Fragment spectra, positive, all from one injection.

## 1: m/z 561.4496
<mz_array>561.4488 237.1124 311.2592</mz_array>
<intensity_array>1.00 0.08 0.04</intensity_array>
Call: Best ion formula, uncertain: C33H62NaO5+. A better scan would help confirm this. RT 23.9 min.

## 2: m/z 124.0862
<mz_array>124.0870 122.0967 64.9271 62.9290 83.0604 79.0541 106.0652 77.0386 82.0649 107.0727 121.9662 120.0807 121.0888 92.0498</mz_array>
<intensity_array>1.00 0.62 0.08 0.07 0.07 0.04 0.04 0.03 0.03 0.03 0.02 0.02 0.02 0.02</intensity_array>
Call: Fragments with one fitting formula: 83.0604 C4H7N2+, 79.0541 C6H7+. RT 24.7 min.

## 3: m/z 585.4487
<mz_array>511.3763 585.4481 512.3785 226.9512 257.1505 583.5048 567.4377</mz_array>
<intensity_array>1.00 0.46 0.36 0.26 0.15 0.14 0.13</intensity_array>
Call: Mass differences fit H2O to 567.4377. Best ion formula, uncertain: C35H62NaO5+. RT 23.7 min.

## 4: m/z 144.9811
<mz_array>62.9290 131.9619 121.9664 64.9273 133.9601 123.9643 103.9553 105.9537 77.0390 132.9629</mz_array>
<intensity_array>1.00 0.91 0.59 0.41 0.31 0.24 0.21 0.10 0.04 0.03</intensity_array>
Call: Reads as inorganic or metal-containing ion. (p = 0.80). RT 24.4 min.

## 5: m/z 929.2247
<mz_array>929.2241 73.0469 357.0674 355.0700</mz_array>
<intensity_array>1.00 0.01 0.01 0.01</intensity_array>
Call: Reads as siloxane background ion. (p = 0.95). RT 23.5 min.

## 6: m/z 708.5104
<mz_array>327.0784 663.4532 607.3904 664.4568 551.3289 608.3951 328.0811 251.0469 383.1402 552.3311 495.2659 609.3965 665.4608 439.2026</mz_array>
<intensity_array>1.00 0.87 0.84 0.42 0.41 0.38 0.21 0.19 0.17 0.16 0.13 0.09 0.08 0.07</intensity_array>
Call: Mass differences fit C2H7N to 663.4532. Candidate ion formulas, none certain: C37H76NO7P2+ (score 0.46, explains 88%). RT 24.3 min.

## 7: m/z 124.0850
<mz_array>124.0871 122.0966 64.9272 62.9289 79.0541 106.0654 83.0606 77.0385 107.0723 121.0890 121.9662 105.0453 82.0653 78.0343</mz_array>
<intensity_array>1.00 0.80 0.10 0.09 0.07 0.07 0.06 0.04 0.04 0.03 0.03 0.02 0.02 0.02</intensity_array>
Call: Fragments with one fitting formula: 79.0541 C6H7+, 77.0385 C6H5+. RT 23.6 min.

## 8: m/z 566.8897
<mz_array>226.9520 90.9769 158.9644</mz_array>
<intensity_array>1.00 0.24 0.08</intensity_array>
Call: Reads as inorganic or metal-containing ion. (p = 0.80). RT 23.2 min.

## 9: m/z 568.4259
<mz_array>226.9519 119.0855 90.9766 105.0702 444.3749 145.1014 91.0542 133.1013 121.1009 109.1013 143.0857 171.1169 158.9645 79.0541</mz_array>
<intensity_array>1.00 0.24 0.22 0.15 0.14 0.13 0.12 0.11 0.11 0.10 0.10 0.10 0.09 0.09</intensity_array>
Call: Fragments with one fitting formula: 145.1014 C11H13+, 143.0857 C11H11+, 133.1013 C10H13+, 121.1009 C9H13+, 119.0855 C9H11+, 109.1013 C8H13+, 105.0702 C8H9+, 91.0542 C7H7+. RT 24.0 min.

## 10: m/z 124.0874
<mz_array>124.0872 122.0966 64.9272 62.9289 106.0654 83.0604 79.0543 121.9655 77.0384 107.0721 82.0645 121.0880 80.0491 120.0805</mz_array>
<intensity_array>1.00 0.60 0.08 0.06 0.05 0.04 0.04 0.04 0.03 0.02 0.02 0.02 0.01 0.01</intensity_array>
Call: Best ion formula, uncertain: C6H10N3+. RT 24.5 min.

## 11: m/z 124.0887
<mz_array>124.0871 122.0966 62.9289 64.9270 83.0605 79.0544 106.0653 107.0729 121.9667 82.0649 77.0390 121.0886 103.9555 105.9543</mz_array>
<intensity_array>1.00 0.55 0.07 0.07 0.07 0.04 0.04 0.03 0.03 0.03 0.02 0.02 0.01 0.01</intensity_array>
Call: Fragments with one fitting formula: 83.0605 C4H7N2+, 79.0544 C6H7+. RT 23.8 min.

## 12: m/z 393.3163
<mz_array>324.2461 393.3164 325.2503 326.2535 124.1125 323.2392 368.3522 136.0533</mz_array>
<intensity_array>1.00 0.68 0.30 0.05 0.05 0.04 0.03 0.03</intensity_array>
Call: Candidate ion formulas, none certain: C28H41O+ (score 0.45, explains 40%). RT 23.1 min.

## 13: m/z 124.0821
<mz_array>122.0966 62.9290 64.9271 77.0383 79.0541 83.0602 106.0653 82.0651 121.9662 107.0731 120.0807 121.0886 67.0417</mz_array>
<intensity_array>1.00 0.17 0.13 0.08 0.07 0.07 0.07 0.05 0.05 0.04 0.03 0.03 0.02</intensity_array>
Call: No confident match or formula. RT 24.8 min.

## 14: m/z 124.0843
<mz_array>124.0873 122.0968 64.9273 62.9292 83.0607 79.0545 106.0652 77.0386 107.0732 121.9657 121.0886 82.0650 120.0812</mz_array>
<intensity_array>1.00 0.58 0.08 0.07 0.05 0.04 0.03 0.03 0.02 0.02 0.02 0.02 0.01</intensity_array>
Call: Not annotated. RT 24.6 min.

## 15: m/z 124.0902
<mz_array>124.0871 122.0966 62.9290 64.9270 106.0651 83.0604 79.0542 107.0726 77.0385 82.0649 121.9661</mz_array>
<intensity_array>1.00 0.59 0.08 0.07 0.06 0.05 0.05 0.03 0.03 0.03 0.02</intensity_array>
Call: Fragments with one fitting formula: 79.0542 C6H7+. RT 24.1 min.

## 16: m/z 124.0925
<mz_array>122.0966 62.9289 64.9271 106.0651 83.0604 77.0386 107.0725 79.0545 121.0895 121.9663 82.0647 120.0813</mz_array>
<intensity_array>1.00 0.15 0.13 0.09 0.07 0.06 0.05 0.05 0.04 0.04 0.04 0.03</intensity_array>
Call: Unassigned. RT 23.7 min.

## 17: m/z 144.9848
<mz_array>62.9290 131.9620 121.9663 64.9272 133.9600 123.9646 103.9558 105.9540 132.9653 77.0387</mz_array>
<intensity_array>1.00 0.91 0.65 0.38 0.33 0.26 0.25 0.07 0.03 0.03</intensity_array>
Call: Reads as inorganic or metal-containing ion. (p = 0.80). RT 24.6 min.

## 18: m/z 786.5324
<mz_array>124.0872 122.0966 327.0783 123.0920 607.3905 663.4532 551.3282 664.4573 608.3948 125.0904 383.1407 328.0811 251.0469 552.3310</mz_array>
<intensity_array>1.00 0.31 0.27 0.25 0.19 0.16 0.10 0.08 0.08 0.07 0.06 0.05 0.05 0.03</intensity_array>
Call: Fragments with one fitting formula: 123.0920 C7H11N2+, 122.0966 C8H12N+. RT 24.3 min.

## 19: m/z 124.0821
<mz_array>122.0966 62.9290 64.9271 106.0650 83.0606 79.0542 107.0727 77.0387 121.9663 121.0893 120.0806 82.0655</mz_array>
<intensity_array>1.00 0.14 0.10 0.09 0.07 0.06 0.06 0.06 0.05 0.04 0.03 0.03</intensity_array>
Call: No confident match or formula. RT 23.7 min.

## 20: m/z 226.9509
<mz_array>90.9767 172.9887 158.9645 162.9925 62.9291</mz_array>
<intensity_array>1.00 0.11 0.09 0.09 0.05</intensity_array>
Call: Reads as inorganic or metal-containing ion. (p = 0.80). RT 24.5 min.

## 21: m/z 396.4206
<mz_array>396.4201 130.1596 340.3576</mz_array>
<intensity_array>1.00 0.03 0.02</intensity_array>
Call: Mass differences fit C4H8 to 340.3576. Composition C26H54NO+; not identified further. Class: Fatty Acyls. (p = 0.97). RT 24.0 min.
Ranked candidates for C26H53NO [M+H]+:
  N,N-dibutyloctadecanamide, CCCCCCCCCCCCCCCCCC(=O)N(CCCC)CCCC (22%)
  N,N-bis(2-methylpropyl)octadecanamide, CCCCCCCCCCCCCCCCCC(=O)N(CC(C)C)CC(C)C (6%)
  not listed (72%)

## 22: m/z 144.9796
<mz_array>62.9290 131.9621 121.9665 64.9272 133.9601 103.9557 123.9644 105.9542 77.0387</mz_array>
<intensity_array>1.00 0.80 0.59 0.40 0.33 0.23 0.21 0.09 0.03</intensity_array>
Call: Reads as inorganic or metal-containing ion. (p = 0.80). RT 24.6 min.

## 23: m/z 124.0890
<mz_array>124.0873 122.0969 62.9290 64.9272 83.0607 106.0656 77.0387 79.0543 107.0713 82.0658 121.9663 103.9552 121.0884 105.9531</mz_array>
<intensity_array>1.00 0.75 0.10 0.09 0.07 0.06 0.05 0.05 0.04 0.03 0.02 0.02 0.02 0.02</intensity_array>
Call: Fragments with one fitting formula: 83.0607 C4H7N2+, 79.0543 C6H7+, 77.0387 C6H5+. RT 24.7 min.

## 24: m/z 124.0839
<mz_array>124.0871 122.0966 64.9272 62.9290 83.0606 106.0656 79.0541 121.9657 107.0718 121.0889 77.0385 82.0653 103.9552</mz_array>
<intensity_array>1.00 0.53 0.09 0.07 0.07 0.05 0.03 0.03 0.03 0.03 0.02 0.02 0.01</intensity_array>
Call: Unassigned. RT 24.1 min.

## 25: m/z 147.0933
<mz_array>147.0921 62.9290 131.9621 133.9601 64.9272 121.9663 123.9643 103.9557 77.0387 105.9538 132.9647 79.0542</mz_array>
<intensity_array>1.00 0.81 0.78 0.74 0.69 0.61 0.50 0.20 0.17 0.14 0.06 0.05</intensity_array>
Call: Reads as inorganic or metal-containing ion. (p = 0.80). RT 24.1 min.

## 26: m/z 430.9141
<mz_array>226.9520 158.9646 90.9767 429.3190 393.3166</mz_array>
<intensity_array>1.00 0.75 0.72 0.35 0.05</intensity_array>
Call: Reads as inorganic or metal-containing ion. (p = 0.80). RT 22.9 min.

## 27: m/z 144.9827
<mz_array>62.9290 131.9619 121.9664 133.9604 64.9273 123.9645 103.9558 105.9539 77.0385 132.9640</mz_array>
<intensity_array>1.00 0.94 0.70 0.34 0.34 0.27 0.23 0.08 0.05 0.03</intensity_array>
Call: Reads as inorganic or metal-containing ion. (p = 0.80). RT 24.5 min.

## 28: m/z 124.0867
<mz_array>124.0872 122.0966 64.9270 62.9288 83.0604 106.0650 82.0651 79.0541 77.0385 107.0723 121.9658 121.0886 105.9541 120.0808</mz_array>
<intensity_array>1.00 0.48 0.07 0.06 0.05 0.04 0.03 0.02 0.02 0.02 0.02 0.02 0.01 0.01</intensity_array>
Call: Best ion formula, uncertain: C6H10N3+. This spectrum alone may not be enough to confirm it. RT 24.1 min.

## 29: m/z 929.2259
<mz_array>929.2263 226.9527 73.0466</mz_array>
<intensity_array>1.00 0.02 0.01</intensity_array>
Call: Reads as siloxane background ion. (p = 0.95). RT 23.5 min.

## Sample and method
Organism or sample type: Pseudo-nitzschia multistriata
Mass spectrometer: Bruker Daltonics maXis series
This injection: material: cell pellet endo-metabolites; medium: artificial sea water
Project: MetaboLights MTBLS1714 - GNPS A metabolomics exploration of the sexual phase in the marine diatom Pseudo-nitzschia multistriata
